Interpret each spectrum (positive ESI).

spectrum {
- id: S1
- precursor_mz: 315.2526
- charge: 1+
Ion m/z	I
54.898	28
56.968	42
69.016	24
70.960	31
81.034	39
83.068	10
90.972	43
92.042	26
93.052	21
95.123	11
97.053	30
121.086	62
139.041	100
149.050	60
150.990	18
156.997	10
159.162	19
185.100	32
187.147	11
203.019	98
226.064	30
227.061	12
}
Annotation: Composition C18H35O4+; not identified further. A better scan would help confirm this. Much of the strong signal is not assigned to this ion. Observed at 35.8 min.

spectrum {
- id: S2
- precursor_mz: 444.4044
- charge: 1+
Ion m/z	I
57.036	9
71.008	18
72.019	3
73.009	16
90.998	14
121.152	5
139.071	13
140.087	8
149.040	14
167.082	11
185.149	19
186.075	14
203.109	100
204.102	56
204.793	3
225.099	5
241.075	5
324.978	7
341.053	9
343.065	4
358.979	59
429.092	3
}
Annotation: Best ion formula, uncertain: C26H54NO4+. Much of the strong signal is not assigned to this ion. Observed at 35.8 min.

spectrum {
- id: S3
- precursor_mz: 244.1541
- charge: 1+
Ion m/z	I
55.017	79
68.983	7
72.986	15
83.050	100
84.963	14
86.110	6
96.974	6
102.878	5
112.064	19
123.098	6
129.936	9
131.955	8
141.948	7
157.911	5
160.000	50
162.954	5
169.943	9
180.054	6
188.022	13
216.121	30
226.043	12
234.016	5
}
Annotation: Best ion formula, uncertain: C12H22NO4+. Observed at 35.8 min.

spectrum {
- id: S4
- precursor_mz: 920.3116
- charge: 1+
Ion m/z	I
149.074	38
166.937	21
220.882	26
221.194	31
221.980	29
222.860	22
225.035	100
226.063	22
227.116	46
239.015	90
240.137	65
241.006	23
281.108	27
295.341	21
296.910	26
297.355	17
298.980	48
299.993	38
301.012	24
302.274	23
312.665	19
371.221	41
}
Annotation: Likely siloxane background ion. A better scan would help confirm this. Observed at 35.8 min.

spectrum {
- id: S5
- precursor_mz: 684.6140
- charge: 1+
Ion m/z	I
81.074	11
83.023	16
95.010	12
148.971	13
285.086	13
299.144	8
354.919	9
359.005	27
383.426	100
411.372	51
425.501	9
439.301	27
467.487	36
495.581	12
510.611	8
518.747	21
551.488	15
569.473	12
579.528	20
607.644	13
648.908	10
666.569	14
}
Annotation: Best ion formula, uncertain: C41H82NO6+. Observed at 35.8 min.

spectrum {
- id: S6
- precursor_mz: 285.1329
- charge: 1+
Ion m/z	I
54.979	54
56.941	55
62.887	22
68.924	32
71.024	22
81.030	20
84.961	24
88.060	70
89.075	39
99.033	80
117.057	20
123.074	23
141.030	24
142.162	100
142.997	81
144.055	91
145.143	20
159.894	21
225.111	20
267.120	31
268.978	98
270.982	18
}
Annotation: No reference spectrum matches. No confident formula. Mass differences fit C2H4O2 to 225.111. Observed at 35.8 min.

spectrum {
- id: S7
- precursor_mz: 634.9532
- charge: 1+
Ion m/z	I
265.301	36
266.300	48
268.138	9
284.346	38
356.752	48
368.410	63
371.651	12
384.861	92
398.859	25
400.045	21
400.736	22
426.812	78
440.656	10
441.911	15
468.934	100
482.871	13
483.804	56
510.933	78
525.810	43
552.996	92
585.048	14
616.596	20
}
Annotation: Likely inorganic or metal-containing ion. Observed at 35.8 min.

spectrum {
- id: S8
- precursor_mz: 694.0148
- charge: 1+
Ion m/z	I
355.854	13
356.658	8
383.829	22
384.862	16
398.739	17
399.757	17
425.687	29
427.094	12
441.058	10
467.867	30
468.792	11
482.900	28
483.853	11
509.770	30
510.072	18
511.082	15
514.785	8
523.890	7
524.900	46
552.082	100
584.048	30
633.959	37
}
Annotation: Likely inorganic or metal-containing ion. Observed at 35.8 min.

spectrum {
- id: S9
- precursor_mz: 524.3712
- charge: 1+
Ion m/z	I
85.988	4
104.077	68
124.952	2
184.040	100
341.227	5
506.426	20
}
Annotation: Best ion formula, uncertain: C26H55NO7P+. A better scan would help confirm this. Observed at 35.8 min.

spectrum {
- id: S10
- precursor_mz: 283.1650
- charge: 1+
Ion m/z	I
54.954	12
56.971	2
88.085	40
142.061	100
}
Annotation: Best ion formula, uncertain: C14H23N2O4+. A better scan would help confirm this. Observed at 35.8 min.
Structure candidates for C7H11NO2 [2M+H]+, most likely first: 0.24 1-morpholin-4-ylprop-2-en-1-one, C=CC(=O)N1CCOCC1; 0.76 something else

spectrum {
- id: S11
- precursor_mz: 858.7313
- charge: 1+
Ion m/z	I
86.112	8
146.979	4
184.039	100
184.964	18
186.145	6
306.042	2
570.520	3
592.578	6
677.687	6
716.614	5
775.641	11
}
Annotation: Best ion formula, uncertain: C50H101NO7P+. A better scan would help confirm this. Observed at 35.8 min.

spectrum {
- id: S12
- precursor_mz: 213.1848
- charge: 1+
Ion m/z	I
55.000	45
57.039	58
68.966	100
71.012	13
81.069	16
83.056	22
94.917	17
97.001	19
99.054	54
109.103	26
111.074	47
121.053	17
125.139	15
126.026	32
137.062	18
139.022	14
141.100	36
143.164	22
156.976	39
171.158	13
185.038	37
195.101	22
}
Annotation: Best ion formula, uncertain: C13H25O2+. Much of the strong signal is not assigned to this ion. Observed at 35.8 min.

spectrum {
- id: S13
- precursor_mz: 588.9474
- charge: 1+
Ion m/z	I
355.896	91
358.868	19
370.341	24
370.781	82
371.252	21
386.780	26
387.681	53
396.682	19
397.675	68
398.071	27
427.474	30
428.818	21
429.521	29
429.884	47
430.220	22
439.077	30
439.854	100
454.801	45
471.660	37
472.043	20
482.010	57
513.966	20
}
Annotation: Likely inorganic or metal-containing ion. Observed at 35.8 min.

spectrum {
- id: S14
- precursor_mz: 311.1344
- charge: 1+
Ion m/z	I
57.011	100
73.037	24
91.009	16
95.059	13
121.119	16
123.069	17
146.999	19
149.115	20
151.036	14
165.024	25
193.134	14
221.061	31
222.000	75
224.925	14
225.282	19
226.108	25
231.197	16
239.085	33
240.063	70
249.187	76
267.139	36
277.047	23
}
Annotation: Likely siloxane background ion. A better scan would help confirm this. Observed at 35.8 min.

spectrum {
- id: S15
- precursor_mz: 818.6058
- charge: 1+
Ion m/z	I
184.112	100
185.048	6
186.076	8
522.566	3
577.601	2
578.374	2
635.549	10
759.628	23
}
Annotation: Best ion formula, uncertain: C48H85NO7P+. Observed at 35.8 min.
Assigned peaks: 184.112 = C13H14N+; 186.076 = C8H12NO4+; 635.549 = C40H76O3P+

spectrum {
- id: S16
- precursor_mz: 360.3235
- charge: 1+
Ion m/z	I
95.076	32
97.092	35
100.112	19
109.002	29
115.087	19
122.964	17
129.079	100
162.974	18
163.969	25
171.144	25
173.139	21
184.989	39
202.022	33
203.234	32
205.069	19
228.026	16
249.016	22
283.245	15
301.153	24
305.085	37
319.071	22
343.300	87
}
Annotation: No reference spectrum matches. No confident formula. Observed at 35.8 min.

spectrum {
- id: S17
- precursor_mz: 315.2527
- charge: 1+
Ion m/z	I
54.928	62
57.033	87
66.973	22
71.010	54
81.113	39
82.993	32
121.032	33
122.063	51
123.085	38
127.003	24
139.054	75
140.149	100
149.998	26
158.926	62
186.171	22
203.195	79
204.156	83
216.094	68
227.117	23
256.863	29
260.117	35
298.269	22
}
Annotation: Best ion formula, uncertain: C18H35O4+. Much of the strong signal is not assigned to this ion. Observed at 35.8 min.

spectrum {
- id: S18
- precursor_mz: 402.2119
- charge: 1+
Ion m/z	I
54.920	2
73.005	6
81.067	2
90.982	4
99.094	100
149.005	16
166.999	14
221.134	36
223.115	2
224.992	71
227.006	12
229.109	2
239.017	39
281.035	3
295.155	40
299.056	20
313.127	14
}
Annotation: Likely siloxane background ion. A better scan would help confirm this. Observed at 35.8 min.

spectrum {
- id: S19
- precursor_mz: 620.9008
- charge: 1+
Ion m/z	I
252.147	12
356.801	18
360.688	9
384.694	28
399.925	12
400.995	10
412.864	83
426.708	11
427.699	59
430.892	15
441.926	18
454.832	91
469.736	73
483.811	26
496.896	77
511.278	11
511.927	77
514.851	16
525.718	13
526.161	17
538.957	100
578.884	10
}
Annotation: Likely inorganic or metal-containing ion. Observed at 35.8 min.

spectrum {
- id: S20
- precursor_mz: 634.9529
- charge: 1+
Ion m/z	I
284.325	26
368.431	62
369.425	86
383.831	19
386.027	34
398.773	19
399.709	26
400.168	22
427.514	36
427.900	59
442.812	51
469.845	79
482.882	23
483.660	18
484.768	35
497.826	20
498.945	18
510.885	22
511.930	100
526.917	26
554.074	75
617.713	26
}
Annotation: Likely inorganic or metal-containing ion. Observed at 35.8 min.

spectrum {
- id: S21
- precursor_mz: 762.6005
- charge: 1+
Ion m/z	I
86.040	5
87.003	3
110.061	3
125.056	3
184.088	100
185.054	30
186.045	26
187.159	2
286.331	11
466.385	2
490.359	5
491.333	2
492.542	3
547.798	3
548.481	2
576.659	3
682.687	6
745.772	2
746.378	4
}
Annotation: Best ion formula, uncertain: C42H85NO8P+. Class: Glycerophospholipids. Observed at 35.8 min.

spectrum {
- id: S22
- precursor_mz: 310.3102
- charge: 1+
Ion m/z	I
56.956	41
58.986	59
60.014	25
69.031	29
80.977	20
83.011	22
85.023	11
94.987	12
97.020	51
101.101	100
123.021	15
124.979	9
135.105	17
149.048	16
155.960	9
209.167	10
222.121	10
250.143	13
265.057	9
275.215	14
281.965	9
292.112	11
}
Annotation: Best ion formula, uncertain: C20H40NO+. Much of the strong signal is not assigned to this ion. Observed at 35.8 min.

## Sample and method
Organism: Homo sapiens
Instrument: Orbitrap Eclipse
Run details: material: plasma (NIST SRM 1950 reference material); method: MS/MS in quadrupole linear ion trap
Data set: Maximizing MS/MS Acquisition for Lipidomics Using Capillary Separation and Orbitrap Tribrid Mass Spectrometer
